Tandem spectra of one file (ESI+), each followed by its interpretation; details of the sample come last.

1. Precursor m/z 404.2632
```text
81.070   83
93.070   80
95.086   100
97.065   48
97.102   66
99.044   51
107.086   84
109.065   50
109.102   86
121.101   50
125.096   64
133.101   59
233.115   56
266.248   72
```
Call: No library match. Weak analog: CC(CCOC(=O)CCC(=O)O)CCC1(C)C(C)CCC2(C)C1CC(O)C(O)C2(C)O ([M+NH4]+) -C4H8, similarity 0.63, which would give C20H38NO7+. Candidate ion formulas, none certain: C20H38NO7+, score 0.53. Under C20H38NO7+: peaks explained: 266.248 C17H32NO+, 133.101 C10H13+, 121.101 C9H13+, 109.102 C8H13+, 109.065 C7H9O+, 107.086 C8H11+, 99.044 C5H7O2+, 97.102 C7H13+, 97.065 C6H9O+, 95.086 C7H11+, 93.070 C7H9+, 81.070 C6H9+. Eluted at 4.8 min.

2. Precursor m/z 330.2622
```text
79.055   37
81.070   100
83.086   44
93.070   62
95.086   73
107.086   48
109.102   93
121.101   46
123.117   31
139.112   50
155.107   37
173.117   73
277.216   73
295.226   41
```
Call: Ion C18H36NO4+, likely [M+NH4]+ of C18H32O4; structure open. A better scan would help confirm this. Eluted at 4.9 min.
Annotated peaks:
- 79.055: C6H7+
- 81.070: C6H9+
- 83.086: C6H11+
- 93.070: C7H9+
- 95.086: C7H11+
- 107.086: C8H11+
- 109.102: C8H13+
- 121.101: C9H13+
- 123.117: C9H15+
- 139.112: C9H15O+ loss of C9H21NO3
- 155.107: C9H15O2+ loss of C9H21NO2
- 173.117: C9H17O3+ loss of C9H19NO
- 277.216: C18H29O2+ loss of 2 H2O + NH3
- 295.226: C18H31O3+ loss of H2O + NH3

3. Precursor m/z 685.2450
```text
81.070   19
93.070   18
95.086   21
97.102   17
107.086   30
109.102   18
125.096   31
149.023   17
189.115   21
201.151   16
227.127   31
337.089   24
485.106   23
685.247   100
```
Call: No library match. Candidate ion formulas, none certain: C30H41N2O16+, score 0.19. Small ions: 109.102 C8H13+, 107.086 C8H11+, 97.102 C7H13+, 95.086 C7H11+, 93.070 C7H9+, 81.070 C6H9+. Eluted at 5.0 min.

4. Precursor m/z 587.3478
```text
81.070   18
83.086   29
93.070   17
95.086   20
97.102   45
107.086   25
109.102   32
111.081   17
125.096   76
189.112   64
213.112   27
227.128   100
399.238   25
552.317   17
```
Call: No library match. No formula scored well. Small ions: 111.081 C7H11O+, 109.102 C8H13+, 107.086 C8H11+, 97.102 C7H13+, 95.086 C7H11+, 93.070 C7H9+, 83.086 C6H11+, 81.070 C6H9+. Eluted at 5.0 min.

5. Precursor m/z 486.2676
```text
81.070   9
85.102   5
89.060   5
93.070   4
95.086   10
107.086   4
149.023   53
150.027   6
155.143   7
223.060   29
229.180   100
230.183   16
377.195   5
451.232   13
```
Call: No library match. Candidate ion formulas, none certain: C24H40NO9+, score 0.11. Mass differences fit H2O + NH3 to 451.232. Small ions: 155.143 C10H19O+, 95.086 C7H11+, 85.102 C6H13+, 81.070 C6H9+. Eluted at 5.1 min.

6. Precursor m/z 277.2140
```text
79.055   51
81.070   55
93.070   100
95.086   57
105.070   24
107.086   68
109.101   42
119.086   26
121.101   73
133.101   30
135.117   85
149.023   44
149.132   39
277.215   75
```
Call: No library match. No formula scored well. Small ions: 109.101 C8H13+, 95.086 C7H11+, 81.070 C6H9+. Eluted at 5.1 min.

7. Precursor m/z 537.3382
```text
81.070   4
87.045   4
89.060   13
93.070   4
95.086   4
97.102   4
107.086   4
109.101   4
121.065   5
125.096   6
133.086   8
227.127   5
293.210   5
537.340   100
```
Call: Tentatively CC(C)(C)CC(C)(C)c1ccc(OCCOCCOCCOCCOCCOCCOCCO)cc1 (C28H50O8, [M+Na]+). Another ion of the same compound would help confirm this. Eluted at 5.3 min.
Annotated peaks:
- 81.070: C6H9+
- 87.045: C4H7O2+
- 93.070: C7H9+
- 95.086: C7H11+
- 97.102: C7H13+
- 107.086: C8H11+
- 109.101: C8H13+
- 121.065: C8H9O+
- 227.127: C12H19O4+
- 293.210: C18H29O3+
- 537.340: C28H50NaO8+ (precursor)

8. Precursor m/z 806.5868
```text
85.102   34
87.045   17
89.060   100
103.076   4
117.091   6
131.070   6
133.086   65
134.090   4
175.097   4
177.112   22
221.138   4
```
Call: [M+NH4]+ of C39H80O15; a weak lead is CCCCCCCCCCCOCCOCCOCCOCCOCCOCCOCCOCCOCCOCCOCCOCCOCCOCCO or something close to it. Eluted at 5.3 min.
Possible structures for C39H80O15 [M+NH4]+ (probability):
- CCCCCCCCCCCOCCOCCOCCOCCOCCOCCOCCOCCOCCOCCOCCOCCOCCOCCO (0.50)
- something else (0.50)
Annotated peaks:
- 85.102: C6H13+
- 87.045: C4H7O2+
- 89.060: C4H9O2+
- 103.076: C5H11O2+
- 117.091: C6H13O2+
- 131.070: C6H11O3+
- 133.086: C6H13O3+
- 175.097: C8H15O4+
- 177.112: C8H17O4+
- 221.138: C10H21O5+

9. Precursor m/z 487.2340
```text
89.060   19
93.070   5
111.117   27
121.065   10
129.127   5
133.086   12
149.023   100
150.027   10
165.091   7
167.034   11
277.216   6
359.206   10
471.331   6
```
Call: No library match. Candidate ion formulas, none certain: C27H35O8+, score 0.33. Small ions: 133.086 C6H13O3+, 129.127 C8H17O+, 121.065 C8H9O+, 111.117 C8H15+, 89.060 C4H9O2+. Often a marker: 89.060 (polyethylene glycol unit); isomers are possible. Eluted at 5.3 min.

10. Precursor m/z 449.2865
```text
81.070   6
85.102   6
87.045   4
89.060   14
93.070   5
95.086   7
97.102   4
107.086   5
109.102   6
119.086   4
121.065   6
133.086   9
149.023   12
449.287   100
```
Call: Best ion formula, uncertain: C24H42NaO6+. Another ion of the same compound would help confirm this. Eluted at 5.3 min.
Annotated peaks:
- 81.070: C6H9+
- 85.102: C6H13+
- 87.045: C4H7O2+
- 93.070: C7H9+
- 95.086: C7H11+
- 97.102: C7H13+
- 107.086: C8H11+
- 109.102: C8H13+
- 119.086: C9H11+
- 121.065: C8H9O+
- 149.023: C8H5O3+
- 449.287: C24H42NaO6+ (precursor)

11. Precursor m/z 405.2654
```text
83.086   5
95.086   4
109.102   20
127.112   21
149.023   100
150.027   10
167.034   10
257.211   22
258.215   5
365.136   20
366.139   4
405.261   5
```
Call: Ion C24H37O5+, likely [M+H]+ of C24H36O5; structure open. Eluted at 5.4 min.
Annotated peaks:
- 83.086: C6H11+
- 95.086: C7H11+
- 109.102: C8H13+
- 127.112: C8H15O+
- 149.023: C8H5O3+
- 167.034: C8H7O4+
- 257.211: C15H29O3+ loss of C9H8O2
- 405.261: C24H37O5+ (precursor)

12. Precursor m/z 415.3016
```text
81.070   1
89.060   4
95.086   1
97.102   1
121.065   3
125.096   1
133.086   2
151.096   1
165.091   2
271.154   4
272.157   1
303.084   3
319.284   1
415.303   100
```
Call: Ion C21H44NaO6+, likely [M+Na]+ of C21H44O6; structure open. Another ion of the same compound would help confirm this. Eluted at 5.4 min.
Annotated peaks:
- 81.070: C6H9+
- 95.086: C7H11+
- 97.102: C7H13+
- 121.065: C8H9O+
- 151.096: C6H15O4+
- 165.091: C10H13O2+
- 319.284: C18H39O4+ loss of C3H5NaO2
- 415.303: C21H44NaO6+ (precursor)

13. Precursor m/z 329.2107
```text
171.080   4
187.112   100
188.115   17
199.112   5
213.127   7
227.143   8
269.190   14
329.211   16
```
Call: [M+H]+ of C21H28O3; a weak lead is methyl 7-oxodehydroabietate, COC(=O)C1(C)CCCC2(C)c3ccc(C(C)C)cc3C(=O)CC12 or something close to it. Eluted at 5.5 min.
Possible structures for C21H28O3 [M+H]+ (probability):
- methyl 7-oxodehydroabietate, COC(=O)C1(C)CCCC2(C)c3ccc(C(C)C)cc3C(=O)CC12 (0.41)
- COC(=O)C1(C)CCCC2(C)c3cc(O)c(C(C)C)cc3C=CC12 (0.09)
- C=C(C)c1cc(O)cc2c1CCC1C(C)(C(=O)OC)CCCC21C (0.07)
- something else (0.43)
Annotated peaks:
- 171.080: C12H11O+ loss of C9H18O2
- 187.112: C13H15O+ loss of C8H14O2
- 199.112: C14H15O+ loss of C7H14O2
- 213.127: C15H17O+ loss of C6H12O2
- 227.143: C16H19O+ loss of C5H10O2
- 269.190: C19H25O+ loss of C2H4O2
- 329.211: C21H29O3+ (precursor)

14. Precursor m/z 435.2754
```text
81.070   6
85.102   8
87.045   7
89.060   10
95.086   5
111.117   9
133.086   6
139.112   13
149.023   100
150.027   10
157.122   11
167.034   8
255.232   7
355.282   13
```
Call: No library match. Candidate ion formulas, none certain: C25H39O6+, score 0.16. Small ions: 157.122 C9H17O2+, 139.112 C9H15O+, 133.086 C6H13O3+, 111.117 C8H15+, 95.086 C7H11+, 89.060 C4H9O2+, 87.045 C4H7O2+, 85.102 C6H13+, 81.070 C6H9+. Eluted at 5.6 min.

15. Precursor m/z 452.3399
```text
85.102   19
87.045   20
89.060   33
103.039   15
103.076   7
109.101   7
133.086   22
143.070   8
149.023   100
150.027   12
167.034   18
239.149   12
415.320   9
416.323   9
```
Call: Ion C26H46NO5+, likely [M+NH4]+ of C26H42O5; structure open. Eluted at 5.6 min.
Annotated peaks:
- 85.102: C6H13+
- 87.045: C4H7O2+
- 103.039: C4H7O3+
- 103.076: C5H11O2+
- 109.101: C8H13+
- 143.070: C7H11O3+
- 149.023: C8H5O3+
- 167.034: C8H7O4+

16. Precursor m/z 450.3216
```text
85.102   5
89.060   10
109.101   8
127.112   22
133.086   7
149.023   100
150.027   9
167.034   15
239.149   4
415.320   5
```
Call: Ion C26H44NO5+, likely [M+NH4]+ of C26H40O5; structure open. Likely class: Benzene and substituted derivatives. Eluted at 5.7 min.
Annotated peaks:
- 85.102: C6H13+
- 109.101: C8H13+
- 127.112: C8H15O+
- 149.023: C8H5O3+
- 167.034: C8H7O4+

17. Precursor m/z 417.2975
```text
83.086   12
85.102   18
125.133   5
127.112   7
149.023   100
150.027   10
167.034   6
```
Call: Ion C26H41O4+, likely [M+H]+ of C26H40O4; structure open. Eluted at 5.7 min.
Possible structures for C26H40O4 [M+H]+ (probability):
- CCCCCC=CCCOC(=O)c1ccccc1C(=O)OCCCCCCCCC (in silico) (0.13)
- something else (0.87)
Annotated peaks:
- 83.086: C6H11+
- 85.102: C6H13+
- 125.133: C9H17+
- 127.112: C8H15O+
- 149.023: C8H5O3+
- 167.034: C8H7O4+

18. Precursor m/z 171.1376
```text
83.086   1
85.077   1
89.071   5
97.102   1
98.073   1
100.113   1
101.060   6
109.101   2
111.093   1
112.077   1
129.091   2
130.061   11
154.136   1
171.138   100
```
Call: Best ion formula, uncertain: C10H19O2+. The call may need more than this one scan. Eluted at 5.7 min.

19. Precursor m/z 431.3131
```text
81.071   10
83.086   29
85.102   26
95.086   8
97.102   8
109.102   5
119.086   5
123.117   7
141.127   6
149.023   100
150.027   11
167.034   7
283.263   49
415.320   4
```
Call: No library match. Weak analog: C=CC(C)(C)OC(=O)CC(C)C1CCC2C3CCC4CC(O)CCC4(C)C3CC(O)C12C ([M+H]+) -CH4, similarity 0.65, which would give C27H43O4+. Candidate ion formulas, none certain: C25H44NaO4+, score 0.17. Small ions: 141.127 C9H17O+, 123.117 C9H15+, 97.102 C7H13+, 95.086 C7H11+, 85.102 C6H13+, 83.086 C6H11+, 81.071 C6H9+. Eluted at 5.8 min.

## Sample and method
Source given for the study: environmental samples
Mass spectrometer: Q-Exactive
Preparation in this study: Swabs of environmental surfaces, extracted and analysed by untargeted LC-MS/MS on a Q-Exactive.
Material: environmental swab
Setting: human habitat
Title: MS Human Habitat Group 2
Tags: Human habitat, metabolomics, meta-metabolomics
